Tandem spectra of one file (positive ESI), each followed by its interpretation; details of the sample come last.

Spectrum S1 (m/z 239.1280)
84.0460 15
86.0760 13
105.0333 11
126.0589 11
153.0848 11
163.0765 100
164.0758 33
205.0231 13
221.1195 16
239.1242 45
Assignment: Likely formula C13H18O4 ([M+H]+, ion C13H19O4+). This scan alone may not settle the call. (p = 0.92). Retention 142 s.
Chance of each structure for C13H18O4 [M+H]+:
  1-(2-hydroxypropoxy)propan-2-yl benzoate, CC(O)COCC(C)OC(=O)c1ccccc1 0.30
  3-(3-hydroxypropoxy)propyl benzoate, O=C(OCCCOCCCO)c1ccccc1 0.11
  2-(2-hydroxypropoxy)propyl benzoate, CC(O)COC(C)COC(=O)c1ccccc1 0.05
  1-(1-hydroxypropan-2-yloxy)propan-2-yl benzoate, CC(CO)OCC(C)OC(=O)c1ccccc1 0.05
  2-(1-hydroxypropan-2-yloxy)propyl benzoate, CC(CO)OC(C)COC(=O)c1ccccc1 0.03
  other 0.46
Peak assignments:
  221.1195 C13H17O3+ loss of H2O
  163.0765 C10H11O2+ loss of C3H8O2
  105.0333 C7H5O+

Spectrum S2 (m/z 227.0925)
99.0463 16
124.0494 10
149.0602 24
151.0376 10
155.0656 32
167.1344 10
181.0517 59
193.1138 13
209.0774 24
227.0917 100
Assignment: Composition C11H15O5+; not identified further. This scan alone may not settle the call. Retention 142 s.

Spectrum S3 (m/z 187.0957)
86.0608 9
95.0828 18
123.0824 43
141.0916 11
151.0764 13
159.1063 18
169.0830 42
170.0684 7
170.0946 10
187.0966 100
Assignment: Composition C9H15O4+; not identified further. This scan alone may not settle the call. Retention 143 s.

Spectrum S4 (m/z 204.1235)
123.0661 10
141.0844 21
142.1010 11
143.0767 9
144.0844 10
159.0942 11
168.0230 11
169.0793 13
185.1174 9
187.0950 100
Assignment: Likely formula C9H14O4 ([M+NH4]+, ion C9H18NO4+). This scan alone may not settle the call. (p = 0.90). Retention 143 s.
Peak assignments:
  187.0950 C9H15O4+ loss of NH3
  123.0661 C4H11O4+ loss of C5H7N

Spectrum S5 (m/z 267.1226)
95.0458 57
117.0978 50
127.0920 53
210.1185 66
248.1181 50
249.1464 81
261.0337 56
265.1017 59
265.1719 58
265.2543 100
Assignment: Best ion formula, uncertain: C14H19O5+. This scan alone may not settle the call. Retention 144 s.

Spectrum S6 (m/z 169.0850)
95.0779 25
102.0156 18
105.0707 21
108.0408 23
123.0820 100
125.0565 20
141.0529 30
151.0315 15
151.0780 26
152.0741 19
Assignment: Likely formula C9H12O3 ([M+H]+, ion C9H13O3+). Retention 144 s.

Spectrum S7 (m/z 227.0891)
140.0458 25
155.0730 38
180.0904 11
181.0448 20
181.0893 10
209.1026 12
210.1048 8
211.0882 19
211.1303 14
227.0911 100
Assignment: Composition C11H15O5+; not identified further. This scan alone may not settle the call. Retention 145 s.

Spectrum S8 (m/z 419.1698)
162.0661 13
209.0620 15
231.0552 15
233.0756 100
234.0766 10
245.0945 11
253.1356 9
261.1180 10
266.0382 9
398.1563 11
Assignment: Formula: undetermined. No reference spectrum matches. Retention 145 s.

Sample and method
Source: Homo sapiens
Mass spectrometer: maXis
Study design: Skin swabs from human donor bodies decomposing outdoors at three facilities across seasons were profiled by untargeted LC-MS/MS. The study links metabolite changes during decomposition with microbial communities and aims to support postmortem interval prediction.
Treatment: decomposition of donor body outdoors
Material: skin swab
Extract: 80% methanol
Method: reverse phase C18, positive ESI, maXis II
Clinical group: deceased
Project: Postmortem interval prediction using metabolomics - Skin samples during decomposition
